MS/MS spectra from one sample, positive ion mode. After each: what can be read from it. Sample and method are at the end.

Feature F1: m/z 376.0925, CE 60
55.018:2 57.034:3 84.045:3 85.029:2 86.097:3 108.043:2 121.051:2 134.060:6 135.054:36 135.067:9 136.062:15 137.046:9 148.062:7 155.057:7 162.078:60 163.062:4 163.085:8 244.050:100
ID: Ion C12H18N5O7S+, likely [M+H]+ of C12H17N5O7S; structure open. Likely class: Purine nucleosides.
Peak formulas, by exact mass: 134.060 = C8H8NO+; 135.054 = C5H5N5+•; 135.067 = C6H7N4+; 136.062 = C5H6N5+; 137.046 = C5H5N4O+; 148.062 = C6H6N5+; 155.057 = C5H7N4O2+; 162.078 = C7H8N5+; 244.050 = C7H10N5O3S+
Candidates for C12H17N5O7S [M+H]+, with the chance of each: O=S(=O)(O)CCNc1ncnc2c1ncn2C1OC(CO)C(O)C1O, p=0.38; CNc1nc(S(=O)(=O)OC)nc2c1ncn2C1OC(CO)C(O)C1O, p=0.06; other, p=0.56

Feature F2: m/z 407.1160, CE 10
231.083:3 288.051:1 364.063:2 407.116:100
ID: Tentative composition C14H24NaO12+.
Peak formulas, by exact mass: 231.083 = C8H16NaO6+; 407.116 = precursor

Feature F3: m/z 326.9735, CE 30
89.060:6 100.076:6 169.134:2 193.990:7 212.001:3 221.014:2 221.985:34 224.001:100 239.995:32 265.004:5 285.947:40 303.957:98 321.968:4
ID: Small ions: 100.076 C5H10NO+, 89.060 C4H9O2+. Formula: undetermined. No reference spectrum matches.

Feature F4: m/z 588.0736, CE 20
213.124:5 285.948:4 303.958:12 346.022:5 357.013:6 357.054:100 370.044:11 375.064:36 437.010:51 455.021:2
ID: Formula: undetermined. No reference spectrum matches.

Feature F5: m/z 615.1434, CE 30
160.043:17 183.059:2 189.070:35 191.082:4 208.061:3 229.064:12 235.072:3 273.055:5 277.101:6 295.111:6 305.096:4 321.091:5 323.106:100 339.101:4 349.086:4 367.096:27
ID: Tentative composition C27H28ClN6O7S+.
Peak formulas, by exact mass: 160.043 = C6H10NO2S+

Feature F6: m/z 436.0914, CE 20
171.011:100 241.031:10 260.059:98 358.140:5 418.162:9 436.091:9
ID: Mass differences fit C6H8O6 to 260.059. Tentative formulas, best first: C16H22NO11S+, score 0.54. Under C16H22NO11S+: main product ions: 260.059 C10H14NO5S+, 241.031 C14H9O2S+, 171.011 C7H7O3S+. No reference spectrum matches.

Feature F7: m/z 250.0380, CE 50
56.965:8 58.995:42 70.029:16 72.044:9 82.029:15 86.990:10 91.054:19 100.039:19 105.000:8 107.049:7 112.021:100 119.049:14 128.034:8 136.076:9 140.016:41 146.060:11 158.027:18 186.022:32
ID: Tentative composition C8H12NO6S+.
Peak formulas, by exact mass: 58.995 = C2H3S+; 70.029 = C3H4NO+; 72.044 = C3H6NO+; 82.029 = C4H4NO+; 86.990 = C3H3OS+; 91.054 = C7H7+; 100.039 = C4H6NO2+; 105.000 = C3H5O2S+; 107.049 = C7H7O+; 112.021 = C5H6NS+; 119.049 = C8H7O+; 128.034 = C5H6NO3+; 136.076 = C8H10NO+; 140.016 = C6H6NOS+; 158.027 = C6H8NO2S+ loss of C2H4O4; 186.022 = C7H8NO3S+ loss of CH2O2 + H2O

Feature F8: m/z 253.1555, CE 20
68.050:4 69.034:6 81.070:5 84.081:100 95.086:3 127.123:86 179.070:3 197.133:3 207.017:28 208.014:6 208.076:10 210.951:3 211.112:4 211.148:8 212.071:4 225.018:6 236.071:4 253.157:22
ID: Small ions: 127.123 C7H15N2+, 84.081 C5H10N+, 81.070 C6H9+, 69.034 C4H5O+. Tentative formulas, best first: C13H21N2O3+, score 0.44. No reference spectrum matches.

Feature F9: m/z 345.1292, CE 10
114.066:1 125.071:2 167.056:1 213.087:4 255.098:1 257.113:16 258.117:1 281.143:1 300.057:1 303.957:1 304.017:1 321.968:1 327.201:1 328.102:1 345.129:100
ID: Mass differences fit C5H8O4 to 213.087. Tentative formulas, best first: C14H21N2O8+, score 0.73. Top candidate: [M+H]+ of C14H20N2O8. Under C14H21N2O8+: assigned ions: 257.113 C11H17N2O5+, 213.087 C9H13N2O4+, 167.056 C5H11O6+, 125.071 C6H9N2O+. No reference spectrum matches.

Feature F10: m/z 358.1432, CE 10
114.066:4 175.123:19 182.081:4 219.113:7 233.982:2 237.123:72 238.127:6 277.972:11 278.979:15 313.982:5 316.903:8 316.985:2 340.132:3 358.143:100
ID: Tentative formulas, best first: C15H24N3O5S+, score 0.58. Top candidate: [M+H]+ of C15H23N3O5S. Under C15H24N3O5S+: fragment formulas: 237.123 C12H17N2O3+, 219.113 C12H15N2O2+, 182.081 C9H12NO3+, 175.123 C11H15N2+, 114.066 C4H8N3O+. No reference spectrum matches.

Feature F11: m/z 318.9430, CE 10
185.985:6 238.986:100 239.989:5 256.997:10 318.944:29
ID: Likely inorganic or metal-containing ion.

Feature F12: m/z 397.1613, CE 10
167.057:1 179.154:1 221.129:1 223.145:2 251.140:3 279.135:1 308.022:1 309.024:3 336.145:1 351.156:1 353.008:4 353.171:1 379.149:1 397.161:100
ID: Mass differences fit CO2 to 353.171, CH2O2 to 351.156, C6H8O6 to 221.129. Small ions: 167.057 C6H7N4O2+. Formula: undetermined. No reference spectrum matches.

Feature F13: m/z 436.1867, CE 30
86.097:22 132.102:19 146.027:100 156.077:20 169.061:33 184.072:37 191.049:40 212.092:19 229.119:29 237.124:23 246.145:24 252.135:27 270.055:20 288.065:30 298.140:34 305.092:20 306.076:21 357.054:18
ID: Tentative formulas, best first: C16H30N5O7S+, score 0.70. Top candidate: [M+H]+ of C16H29N5O7S. Under C16H30N5O7S+: peaks explained: 306.076 C10H16N3O6S+, 305.092 C10H17N4O5S+, 298.140 C13H20N3O5+, 288.065 C10H14N3O5S+, 252.135 C12H18N3O3+, 246.145 C10H20N3O4+, 237.124 C12H17N2O3+, 229.119 C10H17N2O4+, 212.092 C10H14NO4+, 184.072 C7H10N3O3+, 169.061 C7H9N2O3+, 156.077 C6H10N3O2+, 146.027 C5H8NO2S+, 132.102 C6H14NO2+, 86.097 C5H12N+. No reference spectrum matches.

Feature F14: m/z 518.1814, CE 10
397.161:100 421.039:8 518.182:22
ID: Tentative formulas, best first: C21H32N3O10S+, score 0.08. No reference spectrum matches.

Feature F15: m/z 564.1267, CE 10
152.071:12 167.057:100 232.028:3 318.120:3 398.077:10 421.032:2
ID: Likely siloxane background ion.

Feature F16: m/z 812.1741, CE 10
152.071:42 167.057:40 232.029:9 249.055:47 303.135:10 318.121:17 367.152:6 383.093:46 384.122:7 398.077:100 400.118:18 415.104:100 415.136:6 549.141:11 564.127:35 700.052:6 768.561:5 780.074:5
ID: Tentative composition C28H34N11O14S2+. Another ion of the same compound would help confirm this.

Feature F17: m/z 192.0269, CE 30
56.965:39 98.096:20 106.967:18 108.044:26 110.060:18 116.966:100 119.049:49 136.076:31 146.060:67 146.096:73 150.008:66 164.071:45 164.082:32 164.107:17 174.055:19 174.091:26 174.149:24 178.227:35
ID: Small ions: 108.044 C6H6NO+. Formula: undetermined. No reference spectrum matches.

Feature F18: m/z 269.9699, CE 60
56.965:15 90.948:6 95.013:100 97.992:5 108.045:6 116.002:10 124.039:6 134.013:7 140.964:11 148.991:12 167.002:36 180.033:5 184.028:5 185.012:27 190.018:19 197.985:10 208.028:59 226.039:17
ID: Reads as calcium adduct ion (CaC5H9NO7Cl+).

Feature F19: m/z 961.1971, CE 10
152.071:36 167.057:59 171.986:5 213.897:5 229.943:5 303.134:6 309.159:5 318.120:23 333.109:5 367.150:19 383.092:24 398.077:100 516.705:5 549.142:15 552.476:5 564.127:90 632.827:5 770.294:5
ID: Likely siloxane background ion. This scan alone may not settle the call.

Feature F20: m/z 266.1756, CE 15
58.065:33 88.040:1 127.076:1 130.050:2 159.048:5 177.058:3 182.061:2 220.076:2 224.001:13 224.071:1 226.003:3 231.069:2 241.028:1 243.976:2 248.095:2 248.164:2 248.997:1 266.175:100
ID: Tentative composition C15H24NO3+. This spectrum alone may not be enough to confirm it.
Peak formulas, by exact mass: 58.065 = C3H8N+; 88.040 = C3H6NO2+; 127.076 = C7H11O2+; 130.050 = C5H8NO3+; 248.164 = C15H22NO2+ loss of H2O; 266.175 = precursor

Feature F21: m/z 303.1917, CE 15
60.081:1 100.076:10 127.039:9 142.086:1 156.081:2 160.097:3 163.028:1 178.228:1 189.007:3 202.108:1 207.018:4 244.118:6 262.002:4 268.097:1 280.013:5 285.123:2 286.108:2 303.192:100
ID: Ion C14H27N2O5+, likely [M+H]+ of C14H26N2O5; structure open. This scan alone may not settle the call.
Peak formulas, by exact mass: 60.081 = C3H10N+; 100.076 = C5H10NO+; 127.039 = C6H7O3+; 142.086 = C7H12NO2+; 156.081 = C11H10N+; 160.097 = C7H14NO3+; 202.108 = C9H16NO4+; 244.118 = C11H18NO5+ loss of C3H9N; 303.192 = precursor
Candidates for C14H26N2O5 [M+H]+, with the chance of each: CC(=O)NCCCCC(=O)OC(CC(=O)[O-])C[N+](C)(C)C (in silico), p=0.15; other, p=0.85

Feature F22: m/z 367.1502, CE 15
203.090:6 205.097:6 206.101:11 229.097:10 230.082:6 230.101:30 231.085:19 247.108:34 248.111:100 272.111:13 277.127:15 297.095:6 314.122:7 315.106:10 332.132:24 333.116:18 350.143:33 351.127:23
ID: Composition C17H23N2O7+; not identified further. Another ion of the same compound would help confirm this.

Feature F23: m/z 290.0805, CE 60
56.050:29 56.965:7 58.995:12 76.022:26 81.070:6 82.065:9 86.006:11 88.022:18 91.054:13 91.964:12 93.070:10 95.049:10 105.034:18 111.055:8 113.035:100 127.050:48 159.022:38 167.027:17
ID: Ion C10H16N3O5S+, likely [M+H]+ of C10H15N3O5S; structure open. Likely class: Carboxylic acids and derivatives.
Peak formulas, by exact mass: 56.050 = C3H6N+; 58.995 = C2H3S+; 76.022 = C2H6NS+; 81.070 = C6H9+; 82.065 = C5H8N+; 86.006 = C3H4NS+; 88.022 = C3H6NS+; 91.054 = C7H7+; 93.070 = C7H9+; 95.049 = C6H7O+; 105.034 = C7H5O+; 111.055 = C5H7N2O+; 113.035 = C4H5N2O2+; 127.050 = C5H7N2O2+; 159.022 = C5H7N2O2S+; 167.027 = C7H7N2OS+

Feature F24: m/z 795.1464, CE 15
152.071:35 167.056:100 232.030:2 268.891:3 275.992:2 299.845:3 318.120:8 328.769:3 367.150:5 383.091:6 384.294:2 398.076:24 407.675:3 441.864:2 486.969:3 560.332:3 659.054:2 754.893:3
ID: Likely siloxane background ion.

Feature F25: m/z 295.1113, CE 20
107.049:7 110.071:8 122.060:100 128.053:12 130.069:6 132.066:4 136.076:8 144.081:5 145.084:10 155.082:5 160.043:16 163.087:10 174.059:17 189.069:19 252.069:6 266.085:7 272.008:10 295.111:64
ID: Ion C14H19N2O3S+, likely [M+H]+ of C14H18N2O3S; structure open.
Peak formulas, by exact mass: 107.049 = C7H7O+; 122.060 = C7H8NO+; 128.053 = C6H10NS+; 130.069 = C6H12NS+; 132.066 = C5H10NO3+; 136.076 = C8H10NO+; 144.081 = C10H10N+; 155.082 = C7H11N2O2+; 160.043 = C6H10NO2S+; 163.087 = C9H11N2O+; 174.059 = C7H12NO2S+; 189.069 = C7H13N2O2S+; 252.069 = C12H14NO3S+ loss of C2H5N; 266.085 = C13H16NO3S+ loss of CH3N; 295.111 = precursor

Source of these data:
Species named by the depositors: Homo sapiens
Project: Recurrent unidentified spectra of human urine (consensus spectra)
